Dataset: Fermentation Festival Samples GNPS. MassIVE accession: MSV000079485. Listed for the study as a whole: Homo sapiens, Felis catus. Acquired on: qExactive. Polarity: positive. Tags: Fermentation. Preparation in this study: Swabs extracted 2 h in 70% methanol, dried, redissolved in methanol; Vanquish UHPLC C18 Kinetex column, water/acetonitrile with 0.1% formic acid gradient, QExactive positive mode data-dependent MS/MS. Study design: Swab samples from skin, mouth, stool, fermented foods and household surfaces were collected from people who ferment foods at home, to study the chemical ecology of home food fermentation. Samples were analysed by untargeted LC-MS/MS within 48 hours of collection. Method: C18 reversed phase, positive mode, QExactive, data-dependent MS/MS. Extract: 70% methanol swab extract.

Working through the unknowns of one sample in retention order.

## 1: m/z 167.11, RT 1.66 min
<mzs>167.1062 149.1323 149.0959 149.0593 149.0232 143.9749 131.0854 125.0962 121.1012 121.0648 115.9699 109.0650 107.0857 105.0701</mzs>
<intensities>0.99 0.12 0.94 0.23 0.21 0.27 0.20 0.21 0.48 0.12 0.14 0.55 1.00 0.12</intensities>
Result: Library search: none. Formula: undetermined.

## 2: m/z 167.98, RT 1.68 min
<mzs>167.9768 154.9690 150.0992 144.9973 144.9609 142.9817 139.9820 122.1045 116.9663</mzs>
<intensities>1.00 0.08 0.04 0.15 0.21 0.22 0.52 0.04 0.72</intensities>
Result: Reads as inorganic or metal-containing ion. Confidence 0.80.

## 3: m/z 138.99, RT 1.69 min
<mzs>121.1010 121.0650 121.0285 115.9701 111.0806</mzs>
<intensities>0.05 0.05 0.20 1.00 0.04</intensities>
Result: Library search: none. Formula: undetermined.

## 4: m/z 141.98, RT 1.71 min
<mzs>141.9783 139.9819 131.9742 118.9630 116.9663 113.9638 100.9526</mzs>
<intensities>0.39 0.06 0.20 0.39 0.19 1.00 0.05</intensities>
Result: Reads as inorganic or metal-containing ion. Confidence 0.80.

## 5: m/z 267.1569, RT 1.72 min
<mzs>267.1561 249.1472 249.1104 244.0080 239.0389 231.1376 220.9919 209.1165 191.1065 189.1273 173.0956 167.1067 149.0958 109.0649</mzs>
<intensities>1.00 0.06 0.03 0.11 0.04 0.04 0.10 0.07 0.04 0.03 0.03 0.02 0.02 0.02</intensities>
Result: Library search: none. Formula: undetermined.

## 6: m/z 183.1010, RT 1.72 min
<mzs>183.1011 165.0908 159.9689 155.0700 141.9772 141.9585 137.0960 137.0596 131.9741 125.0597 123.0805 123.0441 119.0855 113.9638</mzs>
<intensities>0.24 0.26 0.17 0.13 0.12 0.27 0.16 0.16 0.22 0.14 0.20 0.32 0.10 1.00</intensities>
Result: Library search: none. Formula: undetermined. Low-mass fragments fit 155.0700 C8H11O3+, 137.0960 C9H13O+, 125.0597 C7H9O2+, 123.0805 C8H11O+, 123.0441 C7H7O2+, 119.0855 C9H11+.

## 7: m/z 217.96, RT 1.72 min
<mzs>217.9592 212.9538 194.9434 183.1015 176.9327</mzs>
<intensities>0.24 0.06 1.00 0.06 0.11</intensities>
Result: Reads as inorganic or metal-containing ion. Confidence 0.80.

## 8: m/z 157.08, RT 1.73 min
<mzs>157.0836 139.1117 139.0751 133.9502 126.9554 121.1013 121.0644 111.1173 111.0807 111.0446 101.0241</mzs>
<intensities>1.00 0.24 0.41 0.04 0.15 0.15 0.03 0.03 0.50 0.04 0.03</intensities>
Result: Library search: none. Formula: undetermined.

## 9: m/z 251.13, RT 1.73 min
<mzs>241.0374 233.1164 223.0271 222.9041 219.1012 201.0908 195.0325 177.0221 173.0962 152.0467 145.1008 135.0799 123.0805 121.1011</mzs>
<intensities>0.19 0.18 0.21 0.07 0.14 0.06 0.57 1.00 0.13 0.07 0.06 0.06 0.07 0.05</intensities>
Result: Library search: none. Formula: undetermined. Low-mass fragments fit 145.1008 C11H13+, 121.1011 C9H13+.

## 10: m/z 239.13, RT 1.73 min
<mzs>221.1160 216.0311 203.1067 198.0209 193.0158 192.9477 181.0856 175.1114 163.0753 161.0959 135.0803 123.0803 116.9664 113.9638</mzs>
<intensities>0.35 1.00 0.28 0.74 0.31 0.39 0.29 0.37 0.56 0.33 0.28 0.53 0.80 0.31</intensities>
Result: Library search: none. Formula: undetermined.

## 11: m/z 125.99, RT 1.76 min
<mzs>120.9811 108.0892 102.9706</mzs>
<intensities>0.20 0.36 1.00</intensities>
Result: Reads as inorganic or metal-containing ion. Confidence 0.80.

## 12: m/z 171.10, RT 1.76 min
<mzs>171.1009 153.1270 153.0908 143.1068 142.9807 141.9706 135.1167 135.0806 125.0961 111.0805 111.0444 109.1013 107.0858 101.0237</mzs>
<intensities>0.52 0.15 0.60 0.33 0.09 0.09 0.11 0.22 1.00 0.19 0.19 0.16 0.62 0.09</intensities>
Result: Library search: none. Formula: undetermined. Low-mass fragments fit 143.1068 C8H15O2+, 125.0961 C8H13O+, 111.0805 C7H11O+, 111.0444 C6H7O2+, 109.1013 C8H13+, 107.0858 C8H11+, 101.0237 C4H5O3+.

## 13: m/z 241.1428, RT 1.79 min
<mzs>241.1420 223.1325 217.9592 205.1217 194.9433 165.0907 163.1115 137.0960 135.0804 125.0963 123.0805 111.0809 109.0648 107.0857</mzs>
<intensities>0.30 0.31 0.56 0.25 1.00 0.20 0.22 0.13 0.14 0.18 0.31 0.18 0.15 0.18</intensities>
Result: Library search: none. Formula: undetermined. Low-mass fragments fit 163.1115 C11H15O+, 137.0960 C9H13O+, 135.0804 C9H11O+, 125.0963 C8H13O+, 123.0805 C8H11O+, 111.0809 C7H11O+, 109.0648 C7H9O+, 107.0857 C8H11+.

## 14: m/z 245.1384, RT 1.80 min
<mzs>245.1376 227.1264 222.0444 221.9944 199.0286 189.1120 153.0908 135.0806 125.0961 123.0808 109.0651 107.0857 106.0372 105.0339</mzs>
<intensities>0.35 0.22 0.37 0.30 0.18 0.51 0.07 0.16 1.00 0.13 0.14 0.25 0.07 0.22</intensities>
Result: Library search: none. Formula: undetermined. Low-mass fragments fit 125.0961 C8H13O+, 123.0808 C8H11O+, 109.0651 C7H9O+, 107.0857 C8H11+.

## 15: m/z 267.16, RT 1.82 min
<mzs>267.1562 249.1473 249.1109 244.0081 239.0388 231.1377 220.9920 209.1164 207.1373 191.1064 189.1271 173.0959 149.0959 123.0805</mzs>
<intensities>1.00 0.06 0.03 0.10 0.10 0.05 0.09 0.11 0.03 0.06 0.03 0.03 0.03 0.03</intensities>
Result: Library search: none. Formula: undetermined. Low-mass fragments fit 149.0959 C10H13O+, 123.0805 C8H11O+.

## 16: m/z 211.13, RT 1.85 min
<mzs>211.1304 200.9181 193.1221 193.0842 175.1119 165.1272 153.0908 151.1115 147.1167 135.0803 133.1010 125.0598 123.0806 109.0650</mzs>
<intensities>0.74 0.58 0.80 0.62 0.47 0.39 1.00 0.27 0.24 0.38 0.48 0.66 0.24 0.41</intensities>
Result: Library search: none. Formula: undetermined. Low-mass fragments fit 135.0803 C9H11O+.

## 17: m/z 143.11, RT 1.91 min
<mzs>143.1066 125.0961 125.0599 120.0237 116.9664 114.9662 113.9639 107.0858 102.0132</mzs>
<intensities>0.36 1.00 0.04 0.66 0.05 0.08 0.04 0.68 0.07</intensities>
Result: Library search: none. Formula: undetermined.

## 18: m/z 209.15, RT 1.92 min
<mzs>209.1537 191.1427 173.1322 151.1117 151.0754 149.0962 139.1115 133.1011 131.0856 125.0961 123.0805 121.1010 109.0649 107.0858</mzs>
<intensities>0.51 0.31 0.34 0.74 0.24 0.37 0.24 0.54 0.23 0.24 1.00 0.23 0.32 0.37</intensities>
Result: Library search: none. Formula: undetermined.

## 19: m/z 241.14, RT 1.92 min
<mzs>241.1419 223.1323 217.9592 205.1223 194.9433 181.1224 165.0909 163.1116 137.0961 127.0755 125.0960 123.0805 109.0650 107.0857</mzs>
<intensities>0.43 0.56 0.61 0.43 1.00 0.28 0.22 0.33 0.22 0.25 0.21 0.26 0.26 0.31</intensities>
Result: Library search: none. Formula: undetermined.

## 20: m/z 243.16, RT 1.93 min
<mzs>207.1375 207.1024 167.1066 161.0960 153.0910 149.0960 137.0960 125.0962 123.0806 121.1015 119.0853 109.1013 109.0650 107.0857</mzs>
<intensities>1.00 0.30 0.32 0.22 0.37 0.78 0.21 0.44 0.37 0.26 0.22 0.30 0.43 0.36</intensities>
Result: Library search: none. Formula: undetermined. Low-mass fragments fit 137.0960 C9H13O+, 125.0962 C8H13O+, 123.0806 C8H11O+, 121.1015 C9H13+, 109.1013 C8H13+, 109.0650 C7H9O+, 107.0857 C8H11+.

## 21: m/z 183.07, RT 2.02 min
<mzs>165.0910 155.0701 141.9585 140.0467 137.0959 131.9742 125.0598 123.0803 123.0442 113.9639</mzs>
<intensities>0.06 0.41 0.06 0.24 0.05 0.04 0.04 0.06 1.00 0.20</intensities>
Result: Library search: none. Formula: undetermined. Low-mass fragments fit 137.0959 C9H13O+, 123.0803 C8H11O+.

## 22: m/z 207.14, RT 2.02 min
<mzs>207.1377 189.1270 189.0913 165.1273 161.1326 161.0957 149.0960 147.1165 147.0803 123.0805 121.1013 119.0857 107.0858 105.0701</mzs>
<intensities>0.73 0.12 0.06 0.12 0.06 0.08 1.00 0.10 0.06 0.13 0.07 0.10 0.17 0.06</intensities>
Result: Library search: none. Formula: undetermined. Low-mass fragments fit 161.1326 C12H17+, 123.0805 C8H11O+, 121.1013 C9H13+, 119.0857 C9H11+, 107.0858 C8H11+, 105.0701 C8H9+.

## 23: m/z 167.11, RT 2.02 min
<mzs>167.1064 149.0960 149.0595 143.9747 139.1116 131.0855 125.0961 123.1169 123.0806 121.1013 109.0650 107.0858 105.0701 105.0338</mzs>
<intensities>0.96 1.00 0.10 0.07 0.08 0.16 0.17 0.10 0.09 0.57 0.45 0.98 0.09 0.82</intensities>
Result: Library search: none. Formula: undetermined.

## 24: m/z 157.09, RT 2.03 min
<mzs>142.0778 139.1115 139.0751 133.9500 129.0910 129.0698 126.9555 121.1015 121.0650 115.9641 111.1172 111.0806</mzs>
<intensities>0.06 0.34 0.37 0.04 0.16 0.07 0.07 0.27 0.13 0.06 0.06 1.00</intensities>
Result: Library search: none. Formula: undetermined. Low-mass fragments fit 129.0698 C10H9+.

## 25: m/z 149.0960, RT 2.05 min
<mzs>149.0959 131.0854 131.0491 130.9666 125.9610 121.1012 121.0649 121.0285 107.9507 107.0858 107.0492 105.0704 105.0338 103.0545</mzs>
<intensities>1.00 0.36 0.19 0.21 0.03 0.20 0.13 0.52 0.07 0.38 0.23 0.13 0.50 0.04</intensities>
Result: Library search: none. Formula: undetermined. Low-mass fragments fit 131.0854 C10H11+, 121.1012 C9H13+, 121.0649 C8H9O+, 107.0858 C8H11+, 107.0492 C7H7O+, 105.0704 C8H9+, 103.0545 C8H7+.

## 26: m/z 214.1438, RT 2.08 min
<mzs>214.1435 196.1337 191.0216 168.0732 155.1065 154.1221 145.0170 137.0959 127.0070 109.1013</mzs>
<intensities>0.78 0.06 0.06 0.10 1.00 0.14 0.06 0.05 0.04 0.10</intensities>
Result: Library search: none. Formula: undetermined. Low-mass fragments fit 155.1065 C9H15O2+, 109.1013 C8H13+.

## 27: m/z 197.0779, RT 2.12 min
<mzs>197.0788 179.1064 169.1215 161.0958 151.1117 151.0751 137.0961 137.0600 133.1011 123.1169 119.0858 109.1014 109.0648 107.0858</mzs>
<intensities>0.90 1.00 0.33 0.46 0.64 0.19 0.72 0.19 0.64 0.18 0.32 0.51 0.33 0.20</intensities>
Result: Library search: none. Formula: undetermined.

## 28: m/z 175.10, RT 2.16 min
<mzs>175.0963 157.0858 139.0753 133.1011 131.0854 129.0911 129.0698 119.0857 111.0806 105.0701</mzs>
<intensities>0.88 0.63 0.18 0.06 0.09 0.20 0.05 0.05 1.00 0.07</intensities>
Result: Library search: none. Formula: undetermined. Low-mass fragments fit 133.1011 C10H13+, 131.0854 C10H11+, 119.0857 C9H11+, 105.0701 C8H9+.

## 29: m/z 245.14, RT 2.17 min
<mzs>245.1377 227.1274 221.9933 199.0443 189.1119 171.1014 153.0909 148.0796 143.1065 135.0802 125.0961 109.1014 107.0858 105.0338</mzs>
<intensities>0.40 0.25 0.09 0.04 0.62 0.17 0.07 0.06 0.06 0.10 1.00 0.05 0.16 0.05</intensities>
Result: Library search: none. Formula: undetermined. Low-mass fragments fit 171.1014 C9H15O3+, 143.1065 C8H15O2+, 125.0961 C8H13O+, 109.1014 C8H13+, 107.0858 C8H11+.
